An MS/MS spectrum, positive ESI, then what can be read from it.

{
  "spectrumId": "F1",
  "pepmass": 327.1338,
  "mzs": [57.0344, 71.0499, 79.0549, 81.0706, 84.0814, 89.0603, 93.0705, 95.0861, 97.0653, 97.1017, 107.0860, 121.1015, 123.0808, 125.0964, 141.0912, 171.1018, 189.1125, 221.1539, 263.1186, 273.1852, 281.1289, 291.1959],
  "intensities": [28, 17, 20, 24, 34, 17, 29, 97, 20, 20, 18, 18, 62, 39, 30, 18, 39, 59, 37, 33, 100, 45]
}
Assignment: Ion C18H19N2O4+, likely [M+H]+ of C18H18N2O4; structure open. Likely class: Carboxylic acids and derivatives. This scan alone may not settle the call. Observed at 622 s.
Possible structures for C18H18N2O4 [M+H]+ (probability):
  O=C1NC(Cc2ccc(O)cc2)C(=O)NC1Cc1ccc(O)cc1, p=0.45
  other, p=0.55
Annotated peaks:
  m/z 57.0344 C3H5O+
  m/z 71.0499 C4H7O+
  m/z 79.0549 C6H7+
  m/z 81.0706 C6H9+
  m/z 84.0814 C5H10N+
  m/z 93.0705 C7H9+
  m/z 95.0861 C7H11+
  m/z 97.0653 C6H9O+
  m/z 97.1017 C7H13+
  m/z 107.0860 C8H11+
  m/z 121.1015 C9H13+
  m/z 123.0808 C8H11O+
  m/z 125.0964 C8H13O+
  m/z 141.0912 C8H13O2+
  m/z 263.1186 C17H15N2O+
  m/z 281.1289 C17H17N2O2+

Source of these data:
Source: Mus musculus
Acquired on: Q-Exactive
Study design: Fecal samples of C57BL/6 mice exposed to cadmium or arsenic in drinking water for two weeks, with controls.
Method: nanoLC Q-Exactive positive DDA
Material: feces
Medium: drinking water
Time: 2 weeks exposure
Strain: C57BL/6
Study: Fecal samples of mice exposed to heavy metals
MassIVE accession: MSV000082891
